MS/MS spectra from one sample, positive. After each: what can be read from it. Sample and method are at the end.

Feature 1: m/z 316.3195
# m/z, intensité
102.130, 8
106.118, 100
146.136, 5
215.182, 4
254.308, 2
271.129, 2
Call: Ion formula probably C19H42NO2+. A better scan would help confirm this. Much of the strong signal is not assigned to this ion. Elutes at 681 s.

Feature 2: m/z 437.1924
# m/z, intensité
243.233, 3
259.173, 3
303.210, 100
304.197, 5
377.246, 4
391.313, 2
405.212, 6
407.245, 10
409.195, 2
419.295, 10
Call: Ion formula probably C24H30NaO6+. This ion alone may not settle the call. Elutes at 688 s.

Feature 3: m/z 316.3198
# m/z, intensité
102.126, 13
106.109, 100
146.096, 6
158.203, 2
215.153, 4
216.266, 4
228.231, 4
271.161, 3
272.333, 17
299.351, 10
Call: Ion formula probably C19H42NO2+. A better scan would help confirm this. Much of the strong signal is not assigned to this ion. Elutes at 686 s.

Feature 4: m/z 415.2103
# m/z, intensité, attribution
119.107, 100, C6H15O2+
127.096, 5, 
133.112, 12, 
151.184, 2, 
247.129, 7, 
259.171, 5, C17H23O2+
277.182, 9, C17H25O3+
279.216, 5, 
295.209, 29, 
301.220, 4, 
302.244, 7, 
359.246, 3, 
383.374, 2, 
387.272, 3, 
396.650, 2, 
397.375, 6, 
Call: Ion formula probably C24H31O6+. A better scan would help confirm this. Elutes at 687 s.

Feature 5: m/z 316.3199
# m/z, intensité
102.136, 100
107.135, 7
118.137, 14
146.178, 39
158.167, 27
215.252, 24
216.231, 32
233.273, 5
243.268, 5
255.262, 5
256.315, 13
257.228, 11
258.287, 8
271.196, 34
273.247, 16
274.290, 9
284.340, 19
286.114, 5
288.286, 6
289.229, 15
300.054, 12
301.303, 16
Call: Ion formula probably C19H42NO2+. A better scan would help confirm this. Much of the strong signal is not assigned to this ion. Elutes at 688 s.

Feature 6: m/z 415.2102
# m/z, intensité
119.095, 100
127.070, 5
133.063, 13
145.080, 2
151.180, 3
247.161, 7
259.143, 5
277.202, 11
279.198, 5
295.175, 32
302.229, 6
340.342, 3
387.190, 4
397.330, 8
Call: Ion formula probably C24H31O6+. A better scan would help confirm this. Much of the strong signal is not assigned to this ion. Elutes at 687 s.

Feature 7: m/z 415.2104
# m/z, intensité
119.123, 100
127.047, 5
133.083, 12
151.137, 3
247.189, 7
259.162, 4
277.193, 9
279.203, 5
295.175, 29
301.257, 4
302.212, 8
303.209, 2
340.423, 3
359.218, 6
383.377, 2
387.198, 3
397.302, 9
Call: Ion formula probably C24H31O6+. A better scan would help confirm this. Much of the strong signal is not assigned to this ion. Elutes at 689 s.

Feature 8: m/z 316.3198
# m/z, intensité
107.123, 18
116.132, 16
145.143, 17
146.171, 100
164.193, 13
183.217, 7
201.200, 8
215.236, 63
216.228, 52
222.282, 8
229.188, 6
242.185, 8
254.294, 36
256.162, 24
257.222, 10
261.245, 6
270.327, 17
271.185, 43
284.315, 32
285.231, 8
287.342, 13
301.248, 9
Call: Ion formula probably C19H42NO2+. A better scan would help confirm this. Much of the strong signal is not assigned to this ion. Elutes at 683 s.

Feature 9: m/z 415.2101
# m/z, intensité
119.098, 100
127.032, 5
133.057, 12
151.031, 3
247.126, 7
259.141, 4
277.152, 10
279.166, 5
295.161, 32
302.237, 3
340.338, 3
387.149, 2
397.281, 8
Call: Ion formula probably C22H32NaO6+. A better scan would help confirm this. Much of the strong signal is not assigned to this ion. Elutes at 685 s.

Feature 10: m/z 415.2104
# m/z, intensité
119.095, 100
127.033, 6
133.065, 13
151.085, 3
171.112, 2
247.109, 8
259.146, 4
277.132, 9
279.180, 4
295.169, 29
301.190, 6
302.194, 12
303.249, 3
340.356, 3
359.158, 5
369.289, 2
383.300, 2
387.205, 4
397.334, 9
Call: Ion formula probably C24H31O6+. A better scan would help confirm this. Much of the strong signal is not assigned to this ion. Elutes at 690 s.

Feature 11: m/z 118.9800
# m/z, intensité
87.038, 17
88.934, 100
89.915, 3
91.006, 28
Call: Likely inorganic or metal-containing ion. A better scan would help confirm this. Elutes at 682 s.

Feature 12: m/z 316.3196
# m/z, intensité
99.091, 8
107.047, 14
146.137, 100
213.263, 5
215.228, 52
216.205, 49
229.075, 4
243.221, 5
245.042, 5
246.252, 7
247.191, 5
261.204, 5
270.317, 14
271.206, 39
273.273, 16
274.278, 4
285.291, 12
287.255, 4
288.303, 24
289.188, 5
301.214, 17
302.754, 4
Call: Ion formula probably C19H42NO2+. A better scan would help confirm this. Much of the strong signal is not assigned to this ion. Elutes at 684 s.

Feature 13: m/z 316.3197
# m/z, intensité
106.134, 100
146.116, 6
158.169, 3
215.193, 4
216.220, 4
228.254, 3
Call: Ion formula probably C19H42NO2+. A better scan would help confirm this. Much of the strong signal is not assigned to this ion. Elutes at 682 s.

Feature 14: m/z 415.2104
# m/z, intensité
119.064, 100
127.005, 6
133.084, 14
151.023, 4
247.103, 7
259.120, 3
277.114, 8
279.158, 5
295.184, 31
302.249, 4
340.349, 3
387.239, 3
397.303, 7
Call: Ion formula probably C22H32NaO6+. A better scan would help confirm this. Much of the strong signal is not assigned to this ion. Elutes at 686 s.

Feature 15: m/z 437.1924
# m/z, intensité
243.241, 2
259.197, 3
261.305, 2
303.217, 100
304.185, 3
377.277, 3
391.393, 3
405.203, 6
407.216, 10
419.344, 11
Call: Ion formula probably C24H30NaO6+. This ion alone may not settle the call. Much of the strong signal is not assigned to this ion. Elutes at 687 s.

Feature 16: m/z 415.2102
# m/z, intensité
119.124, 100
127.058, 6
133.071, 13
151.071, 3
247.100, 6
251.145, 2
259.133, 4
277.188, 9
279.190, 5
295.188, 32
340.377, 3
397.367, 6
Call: Ion formula probably C24H31O6+. A better scan would help confirm this. Much of the strong signal is not assigned to this ion. Elutes at 684 s.

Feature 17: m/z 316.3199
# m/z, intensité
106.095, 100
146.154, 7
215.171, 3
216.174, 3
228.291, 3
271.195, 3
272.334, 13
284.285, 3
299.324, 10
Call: Ion formula probably C19H42NO2+. A better scan would help confirm this. Much of the strong signal is not assigned to this ion. Elutes at 686 s.

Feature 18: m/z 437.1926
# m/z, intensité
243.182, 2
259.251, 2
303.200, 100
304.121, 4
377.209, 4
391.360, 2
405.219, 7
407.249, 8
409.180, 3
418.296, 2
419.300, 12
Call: Ion formula probably C24H30NaO6+. This ion alone may not settle the call. Much of the strong signal is not assigned to this ion. Elutes at 690 s.

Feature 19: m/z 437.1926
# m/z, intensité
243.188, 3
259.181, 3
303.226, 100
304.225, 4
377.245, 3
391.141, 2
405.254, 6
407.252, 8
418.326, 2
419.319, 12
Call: Ion formula probably C24H30NaO6+. This ion alone may not settle the call. Much of the strong signal is not assigned to this ion. Elutes at 689 s.

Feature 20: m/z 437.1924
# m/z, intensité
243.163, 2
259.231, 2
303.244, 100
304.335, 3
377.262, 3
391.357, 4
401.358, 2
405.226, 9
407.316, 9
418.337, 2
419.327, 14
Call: Ion formula probably C24H30NaO6+. This ion alone may not settle the call. Much of the strong signal is not assigned to this ion. Elutes at 690 s.

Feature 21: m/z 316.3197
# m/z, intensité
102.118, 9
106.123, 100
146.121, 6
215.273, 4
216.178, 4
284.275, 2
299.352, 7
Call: Ion formula probably C19H42NO2+. A better scan would help confirm this. Much of the strong signal is not assigned to this ion. Elutes at 685 s.

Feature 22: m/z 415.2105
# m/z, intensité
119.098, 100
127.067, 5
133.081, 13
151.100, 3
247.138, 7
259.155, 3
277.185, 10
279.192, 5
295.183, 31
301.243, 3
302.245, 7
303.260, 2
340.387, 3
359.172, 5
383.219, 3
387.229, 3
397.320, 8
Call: Ion formula probably C22H32NaO6+. A better scan would help confirm this. Much of the strong signal is not assigned to this ion. Elutes at 688 s.

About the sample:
Organism: Homo sapiens
MS platform: LTQ Orbitrap Velos (Thermo Scientific)
Study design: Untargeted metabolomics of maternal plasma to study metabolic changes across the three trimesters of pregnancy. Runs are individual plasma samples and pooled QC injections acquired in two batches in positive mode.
Material: maternal plasma
Title: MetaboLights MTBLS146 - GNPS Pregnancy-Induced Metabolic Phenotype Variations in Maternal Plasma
